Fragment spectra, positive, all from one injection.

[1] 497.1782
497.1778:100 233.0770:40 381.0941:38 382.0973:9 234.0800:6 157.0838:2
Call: C25H30NaO9+; most likely C25H30O9 as [M+Na]+. No structure assigned. RT = 5.7 min

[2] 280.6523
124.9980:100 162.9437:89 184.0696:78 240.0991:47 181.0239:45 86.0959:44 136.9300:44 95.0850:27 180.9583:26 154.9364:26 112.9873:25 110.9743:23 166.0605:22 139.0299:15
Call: No confident match or formula. RT = 6.6 min

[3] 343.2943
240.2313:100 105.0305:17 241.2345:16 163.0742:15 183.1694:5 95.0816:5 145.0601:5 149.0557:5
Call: Composition C19H39N2O3+; not identified further. Class: Carboxylic acids and derivatives. A better scan would help confirm this. RT = 5.2 min.
Peak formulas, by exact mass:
145.0601 C5H9N2O3+
163.0742 C10H11O2+
240.2313 C15H30NO+

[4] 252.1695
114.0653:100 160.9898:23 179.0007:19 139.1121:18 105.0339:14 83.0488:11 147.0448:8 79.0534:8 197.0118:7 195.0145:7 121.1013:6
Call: Fragments with one fitting formula: 121.1013 C9H13+, 79.0534 C6H7+. Formula candidates: C13H22N3O2+ 0.09. RT = 3.4 min

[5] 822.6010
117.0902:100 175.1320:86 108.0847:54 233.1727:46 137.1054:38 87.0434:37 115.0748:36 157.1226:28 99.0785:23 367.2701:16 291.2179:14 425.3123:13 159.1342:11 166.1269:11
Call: Fragments with one fitting formula: 87.0434 C4H7O2+. RT = 10.1 min

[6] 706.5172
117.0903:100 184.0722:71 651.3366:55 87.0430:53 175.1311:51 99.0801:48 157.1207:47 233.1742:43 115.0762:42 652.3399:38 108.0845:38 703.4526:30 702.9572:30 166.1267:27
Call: Fragments with one fitting formula: 99.0801 C6H11O+, 87.0430 C4H7O2+. RT = 9.3 min

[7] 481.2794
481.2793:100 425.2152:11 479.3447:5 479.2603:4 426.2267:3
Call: Best ion formula, uncertain: C32H37N2O2+. A better scan would help confirm this. RT = 8.3 min

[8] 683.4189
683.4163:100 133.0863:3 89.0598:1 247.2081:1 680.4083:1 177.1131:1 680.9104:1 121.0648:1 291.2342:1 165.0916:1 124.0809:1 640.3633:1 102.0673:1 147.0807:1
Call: Fragments with one fitting formula: 121.0648 C8H9O+, 89.0598 C4H9O2+. RT = 6.9 min

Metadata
Species: Homo sapiens
MS platform: maXis
Treatment: after probiotic supplement
Method: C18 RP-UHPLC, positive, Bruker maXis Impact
Material: vaginal swab
Clinical group: pregnant
Study: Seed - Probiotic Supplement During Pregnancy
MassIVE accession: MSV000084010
